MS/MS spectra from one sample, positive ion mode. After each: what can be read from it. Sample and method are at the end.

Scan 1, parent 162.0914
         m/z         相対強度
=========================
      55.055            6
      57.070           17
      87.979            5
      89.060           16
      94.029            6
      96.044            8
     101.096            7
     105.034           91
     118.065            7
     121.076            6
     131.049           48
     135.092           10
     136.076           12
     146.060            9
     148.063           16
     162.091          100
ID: C10H12NO+; most likely C10H11NO as [M+H]+. No structure assigned. (p = 0.82). Observed at 162 s.
Peak formulas, by exact mass: 55.055 C4H7+ | 57.070 C4H9+ | 94.029 C5H4NO+ (loss of C5H8) | 96.044 C5H6NO+ (loss of C5H6) | 105.034 C7H5O+ (loss of C3H7N) | 118.065 C8H8N+ (loss of C2H4O) | 131.049 C9H7O+ (loss of CH5N) | 136.076 C8H10NO+ (loss of C2H2) | 146.060 C9H8NO+ (loss of CH4) | 162.091 C10H12NO+ (precursor)

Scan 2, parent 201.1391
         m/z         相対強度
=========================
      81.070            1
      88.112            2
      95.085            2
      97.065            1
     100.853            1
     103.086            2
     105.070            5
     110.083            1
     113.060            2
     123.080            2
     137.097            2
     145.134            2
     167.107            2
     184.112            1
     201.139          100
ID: Best ion formula, uncertain: C13H17N2+. Observed at 164 s.

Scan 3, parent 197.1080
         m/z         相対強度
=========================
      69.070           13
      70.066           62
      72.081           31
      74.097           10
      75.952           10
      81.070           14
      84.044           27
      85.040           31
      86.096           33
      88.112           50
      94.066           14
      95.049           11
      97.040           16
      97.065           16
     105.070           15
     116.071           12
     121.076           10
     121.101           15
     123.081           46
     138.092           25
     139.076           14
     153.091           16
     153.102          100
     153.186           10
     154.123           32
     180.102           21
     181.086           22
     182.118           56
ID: Low-mass fragments fit 121.101 C9H13+, 105.070 C8H9+, 81.070 C6H9+, 74.097 C4H12N+, 72.081 C4H10N+, 69.070 C5H9+. Formula: undetermined. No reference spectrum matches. Observed at 159 s.

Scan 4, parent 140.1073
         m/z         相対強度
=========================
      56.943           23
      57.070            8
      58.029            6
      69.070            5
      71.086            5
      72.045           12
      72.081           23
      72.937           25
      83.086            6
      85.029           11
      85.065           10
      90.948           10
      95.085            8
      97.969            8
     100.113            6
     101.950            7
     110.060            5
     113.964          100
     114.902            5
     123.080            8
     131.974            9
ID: Best ion formula, uncertain: C8H14NO+. Much of the strong signal is not assigned to this ion. Observed at 166 s.

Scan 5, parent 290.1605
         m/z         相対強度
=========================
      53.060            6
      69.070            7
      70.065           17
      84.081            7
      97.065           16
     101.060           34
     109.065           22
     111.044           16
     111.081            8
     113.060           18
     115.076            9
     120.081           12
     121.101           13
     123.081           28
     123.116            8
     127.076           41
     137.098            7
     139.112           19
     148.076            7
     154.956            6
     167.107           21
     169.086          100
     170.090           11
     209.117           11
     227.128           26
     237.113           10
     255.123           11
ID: C13H24NO6+; most likely C13H20O6 as [M+NH4]+. No structure assigned. (p = 0.89). Observed at 165 s.
Peak formulas, by exact mass: 69.070 C5H9+ | 97.065 C6H9O+ | 101.060 C5H9O2+ | 109.065 C7H9O+ | 111.044 C6H7O2+ | 111.081 C7H11O+ | 113.060 C6H9O2+ | 115.076 C6H11O2+ | 121.101 C9H13+ | 123.081 C8H11O+ | 123.116 C9H15+ | 127.076 C7H11O2+ | 139.112 C9H15O+ | 167.107 C10H15O2+ | 169.086 C9H13O3+ | 209.117 C12H17O3+ (loss of CH7NO3) | 227.128 C12H19O4+ (loss of CH5NO2) | 237.113 C13H17O4+ (loss of 2 H2O + NH3) | 255.123 C13H19O5+ (loss of H2O + NH3)
Candidates for C13H20O6 [M+NH4]+, with the chance of each: 6,8-dioxotridecanedioic acid, O=C(O)CCCCC(=O)CC(=O)CCCCC(=O)O (5%) | CCC1CC(=O)OC(C)CC(=O)OC(C)CC(=O)O1 (3%) | CC(C)(CC(=O)CC(=O)CC(C)(C)C(=O)O)C(=O)O (in silico) (3%) | other (89%)

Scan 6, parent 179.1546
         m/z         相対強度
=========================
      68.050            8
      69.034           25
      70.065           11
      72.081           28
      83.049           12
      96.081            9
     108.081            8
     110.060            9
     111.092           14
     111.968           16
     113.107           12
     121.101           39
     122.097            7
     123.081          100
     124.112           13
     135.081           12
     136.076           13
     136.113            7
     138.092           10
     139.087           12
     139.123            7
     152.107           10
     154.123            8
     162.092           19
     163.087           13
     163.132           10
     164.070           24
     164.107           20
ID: The ion is C11H19N2+. This scan alone may not settle the call. Much of the strong signal is not assigned to this ion. Observed at 156 s.

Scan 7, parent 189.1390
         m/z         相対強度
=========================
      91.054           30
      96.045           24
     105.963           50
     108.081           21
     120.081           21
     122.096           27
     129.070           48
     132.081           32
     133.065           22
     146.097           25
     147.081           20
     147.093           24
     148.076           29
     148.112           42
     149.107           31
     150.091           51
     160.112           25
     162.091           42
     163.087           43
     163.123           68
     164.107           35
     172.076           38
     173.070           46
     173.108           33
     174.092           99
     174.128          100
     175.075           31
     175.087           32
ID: Best ion formula, uncertain: C12H17N2+. Much of the strong signal is not assigned to this ion. Observed at 161 s.

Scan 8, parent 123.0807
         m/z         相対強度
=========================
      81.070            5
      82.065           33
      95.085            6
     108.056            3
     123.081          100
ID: The ion is C8H11O+. Observed at 164 s.

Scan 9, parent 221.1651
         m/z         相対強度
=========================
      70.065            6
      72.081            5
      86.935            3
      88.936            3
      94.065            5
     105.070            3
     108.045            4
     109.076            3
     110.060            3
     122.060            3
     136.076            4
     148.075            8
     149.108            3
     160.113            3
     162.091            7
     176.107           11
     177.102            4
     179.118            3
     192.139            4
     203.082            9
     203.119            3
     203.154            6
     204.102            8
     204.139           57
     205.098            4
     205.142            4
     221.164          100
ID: C13H21N2O+; most likely C13H20N2O as [M+H]+. No structure assigned. (p = 0.84). Observed at 162 s.
Peak formulas, by exact mass: 70.065 C4H8N+ | 72.081 C4H10N+ | 94.065 C6H8N+ | 105.070 C8H9+ | 108.045 C6H6NO+ | 109.076 C6H9N2+ | 110.060 C6H8NO+ | 122.060 C7H8NO+ (loss of C6H13N) | 136.076 C8H10NO+ (loss of C5H11N) | 148.075 C9H10NO+ (loss of C4H11N) | 149.108 C9H13N2+ (loss of C4H8O) | 160.113 C11H14N+ (loss of C2H7NO) | 162.091 C10H12NO+ (loss of C3H9N) | 176.107 C11H14NO+ (loss of C2H7N) | 177.102 C10H13N2O+ (loss of C3H8) | 179.118 C10H15N2O+ (loss of C3H6) | 192.139 C12H18NO+ (loss of CH3N) | 203.154 C13H19N2+ (loss of H2O) | 204.139 C13H18NO+ (loss of NH3) | 221.164 C13H21N2O+ (precursor)

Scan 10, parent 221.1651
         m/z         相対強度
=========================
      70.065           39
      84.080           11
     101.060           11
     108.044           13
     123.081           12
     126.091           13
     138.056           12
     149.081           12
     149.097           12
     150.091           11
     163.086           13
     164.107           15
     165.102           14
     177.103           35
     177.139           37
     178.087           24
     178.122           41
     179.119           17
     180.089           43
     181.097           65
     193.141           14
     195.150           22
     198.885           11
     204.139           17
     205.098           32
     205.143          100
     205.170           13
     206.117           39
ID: The ion is C13H21N2O+. This scan alone may not settle the call. Observed at 161 s.

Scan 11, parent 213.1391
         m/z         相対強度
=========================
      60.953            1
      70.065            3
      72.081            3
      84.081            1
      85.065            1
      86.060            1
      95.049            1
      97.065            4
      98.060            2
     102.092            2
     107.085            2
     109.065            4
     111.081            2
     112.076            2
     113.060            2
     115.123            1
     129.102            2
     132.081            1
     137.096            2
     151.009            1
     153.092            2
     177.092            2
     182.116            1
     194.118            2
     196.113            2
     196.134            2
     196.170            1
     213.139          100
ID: The ion is C14H17N2+. This scan alone may not settle the call. Observed at 160 s.

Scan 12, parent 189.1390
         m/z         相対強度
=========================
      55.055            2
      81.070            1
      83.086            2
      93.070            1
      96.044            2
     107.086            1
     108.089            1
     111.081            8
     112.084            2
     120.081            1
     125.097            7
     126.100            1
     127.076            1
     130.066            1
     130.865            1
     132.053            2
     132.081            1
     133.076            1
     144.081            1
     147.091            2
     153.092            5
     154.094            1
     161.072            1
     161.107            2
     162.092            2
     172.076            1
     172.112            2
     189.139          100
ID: Best ion formula, uncertain: C12H17N2+. This scan alone may not settle the call. Observed at 158 s.

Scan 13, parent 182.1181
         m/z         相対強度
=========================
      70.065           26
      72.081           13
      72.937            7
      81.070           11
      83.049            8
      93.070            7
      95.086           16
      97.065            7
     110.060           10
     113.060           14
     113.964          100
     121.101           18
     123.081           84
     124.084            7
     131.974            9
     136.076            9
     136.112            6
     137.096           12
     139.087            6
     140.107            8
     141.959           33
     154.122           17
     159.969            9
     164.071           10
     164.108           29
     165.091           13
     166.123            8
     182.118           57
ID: C10H16NO2+; most likely C10H15NO2 as [M+H]+. No structure assigned. (p = 0.85). Observed at 161 s.
Peak formulas, by exact mass: 70.065 C4H8N+ | 72.081 C4H10N+ | 81.070 C6H9+ | 83.049 C5H7O+ (loss of C5H9NO) | 93.070 C7H9+ (loss of C3H7NO2) | 95.086 C7H11+ (loss of C3H5NO2) | 97.065 C6H9O+ (loss of C4H7NO) | 110.060 C6H8NO+ (loss of C4H8O) | 113.060 C6H9O2+ (loss of C4H7N) | 121.101 C9H13+ (loss of CH3NO2) | 123.081 C8H11O+ (loss of C2H5NO) | 136.076 C8H10NO+ (loss of C2H6O) | 136.112 C9H14N+ (loss of CH2O2) | 137.096 C9H13O+ (loss of CH3NO) | 140.107 C8H14NO+ (loss of C2H2O) | 154.122 C9H16NO+ (loss of CO) | 164.108 C10H14NO+ (loss of H2O) | 165.091 C10H13O2+ (loss of NH3) | 182.118 C10H16NO2+ (precursor)

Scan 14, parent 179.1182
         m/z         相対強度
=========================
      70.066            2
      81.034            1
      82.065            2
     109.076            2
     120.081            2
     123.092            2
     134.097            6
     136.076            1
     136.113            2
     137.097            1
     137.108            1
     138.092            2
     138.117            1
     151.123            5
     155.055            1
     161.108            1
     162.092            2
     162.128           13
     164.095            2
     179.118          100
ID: The ion is C10H15N2O+. (p = 0.96). Observed at 158 s.
Peak formulas, by exact mass: 70.066 C4H8N+ | 81.034 C5H5O+ (loss of C5H10N2) | 82.065 C5H8N+ (loss of C5H7NO) | 109.076 C6H9N2+ (loss of C4H6O) | 120.081 C8H10N+ (loss of C2H5NO) | 123.092 C7H11N2+ (loss of C3H4O) | 134.097 C9H12N+ (loss of CH3NO) | 136.076 C8H10NO+ (loss of C2H5N) | 136.113 C9H14N+ (loss of HNCO) | 137.097 C9H13O+ (loss of CH2N2) | 137.108 C8H13N2+ (loss of C2H2O) | 138.092 C8H12NO+ (loss of C2H3N) | 151.123 C9H15N2+ (loss of CO) | 161.108 C10H13N2+ (loss of H2O) | 162.092 C10H12NO+ (loss of NH3) | 164.095 C9H12N2O+• | 179.118 C10H15N2O+ (precursor)

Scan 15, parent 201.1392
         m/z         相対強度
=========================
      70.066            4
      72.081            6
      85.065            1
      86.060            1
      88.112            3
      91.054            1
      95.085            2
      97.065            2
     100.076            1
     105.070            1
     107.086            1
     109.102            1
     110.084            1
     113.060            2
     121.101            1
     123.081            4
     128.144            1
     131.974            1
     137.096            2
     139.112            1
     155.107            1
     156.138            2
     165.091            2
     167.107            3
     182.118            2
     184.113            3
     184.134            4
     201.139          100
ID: Best ion formula, uncertain: C13H17N2+. This scan alone may not settle the call. Observed at 159 s.

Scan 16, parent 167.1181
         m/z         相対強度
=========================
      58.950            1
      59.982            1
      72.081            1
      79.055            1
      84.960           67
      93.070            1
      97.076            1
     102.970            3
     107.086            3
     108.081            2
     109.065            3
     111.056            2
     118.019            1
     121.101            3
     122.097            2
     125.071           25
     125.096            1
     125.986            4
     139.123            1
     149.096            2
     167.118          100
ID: The ion is C9H15N2O+. Observed at 166 s.

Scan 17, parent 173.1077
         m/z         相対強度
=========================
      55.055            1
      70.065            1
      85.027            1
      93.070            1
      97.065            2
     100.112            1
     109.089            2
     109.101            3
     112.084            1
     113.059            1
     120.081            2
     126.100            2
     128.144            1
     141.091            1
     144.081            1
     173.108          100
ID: Best ion formula, uncertain: C11H13N2+. Observed at 157 s.

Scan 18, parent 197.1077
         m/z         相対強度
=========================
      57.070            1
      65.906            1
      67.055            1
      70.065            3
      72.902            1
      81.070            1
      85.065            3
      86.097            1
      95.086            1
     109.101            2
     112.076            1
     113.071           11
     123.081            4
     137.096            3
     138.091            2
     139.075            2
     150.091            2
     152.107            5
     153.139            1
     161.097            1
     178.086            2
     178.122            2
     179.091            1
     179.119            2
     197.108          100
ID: Best ion formula, uncertain: C13H13N2+. Another ion of the same compound would help confirm this. Observed at 165 s.

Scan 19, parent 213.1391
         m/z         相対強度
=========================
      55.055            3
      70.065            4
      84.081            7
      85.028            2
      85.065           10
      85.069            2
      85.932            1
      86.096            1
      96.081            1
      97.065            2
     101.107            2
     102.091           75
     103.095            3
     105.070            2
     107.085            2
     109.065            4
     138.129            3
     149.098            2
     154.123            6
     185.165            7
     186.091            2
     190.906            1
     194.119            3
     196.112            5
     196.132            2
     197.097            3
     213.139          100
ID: The ion is C14H17N2+. This scan alone may not settle the call. Observed at 166 s.

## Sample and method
Sample origin: Homo sapiens
Instrument: Q Exactive
This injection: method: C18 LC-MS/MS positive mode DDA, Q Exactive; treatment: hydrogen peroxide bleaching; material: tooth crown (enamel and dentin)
Data set: phase 3 300 human teeth samples
Keywords: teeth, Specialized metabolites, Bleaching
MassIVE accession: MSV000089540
